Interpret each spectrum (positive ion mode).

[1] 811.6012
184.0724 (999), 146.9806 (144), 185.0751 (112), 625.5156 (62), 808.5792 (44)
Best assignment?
Probably PC 38:4, C46H84NO8P, as [M+H]+. What was isolated is the M+1 isotope of that ion. (p = 0.80). Eluted at 739 s.

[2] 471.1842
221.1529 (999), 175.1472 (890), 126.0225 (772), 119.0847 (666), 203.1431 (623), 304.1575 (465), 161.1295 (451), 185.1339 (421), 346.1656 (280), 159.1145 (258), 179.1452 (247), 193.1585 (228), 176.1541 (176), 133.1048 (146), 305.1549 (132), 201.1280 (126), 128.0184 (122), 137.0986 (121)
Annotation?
Unassigned. Eluted at 191 s.

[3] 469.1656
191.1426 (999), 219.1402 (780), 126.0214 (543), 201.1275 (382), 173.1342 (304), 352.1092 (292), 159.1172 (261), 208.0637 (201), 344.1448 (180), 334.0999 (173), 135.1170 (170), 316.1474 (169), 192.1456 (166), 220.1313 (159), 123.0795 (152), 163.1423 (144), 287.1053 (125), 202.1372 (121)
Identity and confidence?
By mass alone: 159.1172 C12H15+, 135.1170 C10H15+. Eluted at 187 s.

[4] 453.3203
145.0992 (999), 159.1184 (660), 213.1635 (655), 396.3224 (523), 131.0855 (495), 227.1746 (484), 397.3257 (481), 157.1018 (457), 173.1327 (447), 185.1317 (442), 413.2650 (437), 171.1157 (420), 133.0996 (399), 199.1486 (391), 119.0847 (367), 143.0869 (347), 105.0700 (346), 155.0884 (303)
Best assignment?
Ion formula probably C26H45O6+. Some main peaks are unassigned, so the spectrum may be mixed. Eluted at 313 s.

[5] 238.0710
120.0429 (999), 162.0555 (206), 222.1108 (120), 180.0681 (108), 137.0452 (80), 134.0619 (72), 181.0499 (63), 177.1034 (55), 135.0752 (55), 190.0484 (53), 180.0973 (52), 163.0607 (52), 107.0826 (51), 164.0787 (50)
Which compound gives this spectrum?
Ion formula probably C11H12NO5+. Eluted at 180 s.

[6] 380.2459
126.0214 (999, C2H8NO3S+), 119.0842 (121, C9H11+), 109.0947 (116), 128.0131 (88), 267.1780 (86, C16H27OS+), 107.0866 (81), 362.2293 (81), 350.1282 (65), 101.0957 (64, C6H13O+), 157.1059 (64), 208.0619 (64), 178.0846 (63), 149.1253 (61), 201.1012 (60), 217.0599 (59), 293.0969 (57), 220.2222 (55), 95.0779 (54)
Which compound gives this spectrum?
Ion formula probably C18H38NO5S+. Likely class: Fatty Acyls. (p = 0.65). Eluted at 280 s.
Chance of each structure for C18H37NO5S [M+H]+: 2-(16-hydroxyhexadecanoylamino)ethanesulfonic acid, O=C(CCCCCCCCCCCCCCCO)NCCS(=O)(=O)O 0.20; CCCCCCCCCCCCCC(O)CC(=O)NCCS(=O)(=O)O (in silico) 0.08; other 0.72

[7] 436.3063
126.0215 (999, C2H8NO3S+), 367.2938 (162), 108.0100 (101), 149.1296 (81), 295.2405 (61), 109.1013 (57, C8H13+), 349.2917 (57, C19H41O5+ (loss of C3H5NS)), 135.1191 (45), 95.0844 (43, C7H11+), 227.1747 (43), 385.3101 (43), 255.2139 (43, C16H31S+), 163.1471 (41, C12H19+), 127.0231 (40)
Best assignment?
Ion C22H46NO5S+, likely [M+H]+ of C22H45NO5S; structure open. Likely class: Fatty Acyls. (p = 0.74). Eluted at 345 s.
Chance of each structure for C22H45NO5S [M+H]+: CCCCCCCCCCCCCCCCCC(O)CC(=O)NCCS(=O)(=O)O (in silico) 0.20; other 0.80

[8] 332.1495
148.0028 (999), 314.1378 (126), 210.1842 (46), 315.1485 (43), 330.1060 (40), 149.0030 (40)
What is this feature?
Candidate ion formulas, none certain: C13H27NNaO5S+ (score 0.11, explains 69%). Eluted at 195 s.

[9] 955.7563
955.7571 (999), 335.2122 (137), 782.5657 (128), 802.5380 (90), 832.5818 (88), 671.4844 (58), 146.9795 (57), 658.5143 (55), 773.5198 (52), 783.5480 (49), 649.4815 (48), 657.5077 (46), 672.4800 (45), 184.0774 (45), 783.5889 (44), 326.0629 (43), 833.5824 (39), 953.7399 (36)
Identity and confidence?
Ion formula probably C57H104NaO9+. This spectrum alone may not be enough to confirm it. Eluted at 559 s.

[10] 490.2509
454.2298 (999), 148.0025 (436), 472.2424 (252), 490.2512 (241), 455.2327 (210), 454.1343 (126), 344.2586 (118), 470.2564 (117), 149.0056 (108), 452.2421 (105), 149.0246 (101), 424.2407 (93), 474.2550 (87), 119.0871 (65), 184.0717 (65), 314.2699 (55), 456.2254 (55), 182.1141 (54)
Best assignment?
Neutral losses: H2O to 472.2424, 2 H2O to 454.2298. Eluted at 272 s.

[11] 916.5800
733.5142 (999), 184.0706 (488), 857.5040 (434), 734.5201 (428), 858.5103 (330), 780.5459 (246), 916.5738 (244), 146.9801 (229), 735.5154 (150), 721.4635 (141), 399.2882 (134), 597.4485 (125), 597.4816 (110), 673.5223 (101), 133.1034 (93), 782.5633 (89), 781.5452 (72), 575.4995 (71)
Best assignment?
Neutral losses: C3H9N to 857.5040. Eluted at 511 s.

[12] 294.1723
126.0215 (999, C2H8NO3S+), 95.0857 (431, C7H11+), 108.0119 (148, C2H6NO2S+), 109.1004 (117, C8H13+), 212.2043 (63)
Best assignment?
A weak lead: FA 11:0 amide of taurine, C13H27NO4S, [M+H]+. (p = 0.77). Eluted at 266 s.

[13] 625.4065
449.3733 (999, C30H50NaO+), 622.0283 (653), 217.0305 (599, C6H10NaO7+), 199.0203 (537, C6H8NaO6+), 450.3748 (354), 625.4064 (298, C36H58NaO7+ precursor), 623.0220 (222), 539.9984 (120), 451.3798 (76), 181.0075 (74), 477.9974 (67), 163.0002 (54, C6H4NaO4+), 184.0679 (51), 475.9919 (48), 541.0091 (46), 218.0329 (46), 455.9821 (44), 450.2994 (42)
Best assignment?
Ion formula probably C36H58NaO7+. Another ion of the same compound would help confirm this. (p = 0.88). Eluted at 476 s.

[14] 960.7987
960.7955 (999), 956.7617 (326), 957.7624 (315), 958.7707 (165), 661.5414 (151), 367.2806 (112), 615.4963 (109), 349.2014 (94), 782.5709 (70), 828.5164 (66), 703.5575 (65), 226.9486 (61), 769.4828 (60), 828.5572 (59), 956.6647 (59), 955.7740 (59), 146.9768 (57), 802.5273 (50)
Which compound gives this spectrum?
Ion formula probably C62H106NO6+. Eluted at 674 s.

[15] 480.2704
480.2712 (999, C22H43NO8P+ precursor), 184.0720 (248), 462.2560 (79), 463.2532 (27), 201.1657 (23), 104.1004 (23), 456.2387 (21), 147.1201 (19), 464.2289 (19), 464.2688 (18), 215.1808 (17), 478.3179 (16), 477.3028 (16), 337.2686 (16), 163.1502 (15), 125.0004 (14, C2H6O4P+), 134.0546 (13), 195.1219 (13, C8H19O5+)
Identity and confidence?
Ion formula probably C22H43NO8P+. Likely class: Glycerophospholipids. (p = 0.79). Eluted at 337 s.

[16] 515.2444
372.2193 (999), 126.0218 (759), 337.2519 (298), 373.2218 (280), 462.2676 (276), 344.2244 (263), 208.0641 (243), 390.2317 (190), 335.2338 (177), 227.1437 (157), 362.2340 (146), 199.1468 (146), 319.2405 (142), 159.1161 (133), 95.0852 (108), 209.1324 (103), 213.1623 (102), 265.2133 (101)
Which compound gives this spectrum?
By mass alone: 159.1161 C12H15+, 95.0852 C7H11+. Eluted at 243 s.

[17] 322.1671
126.0209 (999, C2H8NO3S+), 119.0852 (235, C9H11+), 108.0105 (190, C2H6NO2S+), 133.0984 (187), 95.0858 (185, C7H11+), 161.1357 (114, C9H21S+), 107.0835 (83), 127.0295 (81), 258.1077 (73), 105.0753 (70), 97.1040 (67), 194.0516 (59), 161.1128 (57), 134.0957 (55, C9H12N+), 135.1159 (54, C10H15+), 109.1037 (48), 128.0071 (47), 131.0835 (47)
Identity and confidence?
Ion C14H28NO5S+, likely [M+H]+ of C14H27NO5S; structure open. Likely class: Fatty Acyls. (p = 0.79). Eluted at 214 s.

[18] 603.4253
149.1307 (999), 409.3789 (839), 135.1171 (776, C10H15+), 175.1464 (667), 177.1639 (667, C13H21+), 109.1037 (579), 203.1795 (566, C15H23+), 121.1023 (512), 231.2101 (481, C17H27+), 161.1327 (400, C12H17+), 189.1645 (400, C14H21+), 123.1151 (388), 137.1329 (335, C10H17+), 191.1787 (334, C14H23+), 217.1933 (330, C16H25+), 233.2251 (330, C17H29+), 163.1481 (315, C12H19+), 95.0846 (294, C7H11+)
Identity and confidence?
The ion is C36H59O7+. (p = 0.90). Eluted at 477 s.

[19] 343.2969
149.1333 (999, C11H17+), 107.0855 (381, C8H11+), 147.1177 (266, C11H15+), 95.0845 (177, C7H11+), 173.1329 (173, C13H17+), 150.1361 (163), 135.1159 (160, C10H15+), 121.1009 (159, C9H13+), 145.0975 (149), 119.0856 (140, C9H11+), 175.1494 (136), 105.0698 (117, C8H9+), 109.1012 (111, C8H13+), 159.1189 (105), 201.1694 (83), 137.1364 (79), 161.1375 (70), 184.0765 (70)
Best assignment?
Ion formula probably C24H39O+. (p = 0.79). Eluted at 403 s.

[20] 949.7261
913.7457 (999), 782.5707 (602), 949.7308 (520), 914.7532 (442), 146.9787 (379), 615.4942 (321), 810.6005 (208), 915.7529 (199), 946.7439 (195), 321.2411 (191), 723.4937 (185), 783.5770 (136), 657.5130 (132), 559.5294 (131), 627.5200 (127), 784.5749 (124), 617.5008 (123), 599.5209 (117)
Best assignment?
Ion formula probably C51H101N2O13+. Eluted at 602 s.

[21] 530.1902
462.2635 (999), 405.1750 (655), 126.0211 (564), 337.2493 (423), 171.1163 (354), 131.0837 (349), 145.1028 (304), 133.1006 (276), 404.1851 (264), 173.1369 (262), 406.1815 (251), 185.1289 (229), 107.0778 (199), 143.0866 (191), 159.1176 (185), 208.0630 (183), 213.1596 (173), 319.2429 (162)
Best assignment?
By mass alone: 171.1163 C13H15+, 159.1176 C12H15+, 133.1006 C10H13+. Eluted at 269 s.

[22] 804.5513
184.0724 (999), 413.2622 (420), 621.4878 (137), 414.2669 (106), 146.9811 (77), 185.0752 (57), 745.4815 (54, C43H70O8P+ (loss of C3H9N)), 804.5524 (49, C46H79NO8P+ precursor), 301.1414 (46)
Annotation?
Probably PC 38:7, C46H78NO8P, as [M+H]+. A better scan would help confirm this. (p = 0.86). Eluted at 352 s.

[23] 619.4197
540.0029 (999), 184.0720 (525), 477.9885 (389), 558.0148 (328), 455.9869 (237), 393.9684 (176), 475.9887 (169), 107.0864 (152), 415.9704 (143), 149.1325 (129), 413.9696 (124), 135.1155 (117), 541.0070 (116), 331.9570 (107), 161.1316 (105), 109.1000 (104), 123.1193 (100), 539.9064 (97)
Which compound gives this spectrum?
By mass alone: 161.1316 C12H17+, 149.1325 C11H17+, 107.0864 C8H11+. Eluted at 380 s.

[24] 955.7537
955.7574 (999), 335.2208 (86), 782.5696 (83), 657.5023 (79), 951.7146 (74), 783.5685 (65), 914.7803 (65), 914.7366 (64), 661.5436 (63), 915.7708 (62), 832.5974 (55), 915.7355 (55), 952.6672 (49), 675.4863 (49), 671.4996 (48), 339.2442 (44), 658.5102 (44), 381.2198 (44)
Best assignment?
Ion formula probably C57H104NaO9+. Eluted at 603 s.

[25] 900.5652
832.5826 (999), 146.9829 (985, C4H4O4P+), 649.5128 (835), 773.5070 (798), 833.5792 (551), 650.5120 (495), 774.5192 (274), 146.9536 (214, CNaO7+), 645.4680 (209), 834.5881 (194), 651.5231 (176), 775.5209 (155), 627.5260 (137), 646.4893 (136), 896.7836 (134), 828.5508 (123), 770.4775 (121), 647.4849 (114)
Annotation?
Ion formula probably C49H84NNaO10P+. Another ion of the same compound would help confirm this. (p = 0.51). Eluted at 662 s.

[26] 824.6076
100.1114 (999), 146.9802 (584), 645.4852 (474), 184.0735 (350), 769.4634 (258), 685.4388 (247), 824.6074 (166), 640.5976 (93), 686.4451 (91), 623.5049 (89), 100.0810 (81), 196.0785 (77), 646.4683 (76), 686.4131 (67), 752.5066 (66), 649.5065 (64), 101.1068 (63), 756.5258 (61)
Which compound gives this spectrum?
By mass alone: 101.1068 C5H13N2+, 100.1114 C6H14N+. Eluted at 590 s.

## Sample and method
Source given for the study: animalia
Mass spectrometer: maXis
Preparation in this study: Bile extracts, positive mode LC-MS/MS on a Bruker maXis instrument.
Material: bile
Method: positive mode LC-MS/MS, maXis
Study: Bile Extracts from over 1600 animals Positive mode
Keywords: Bile Acids, Animals, Bile Salts
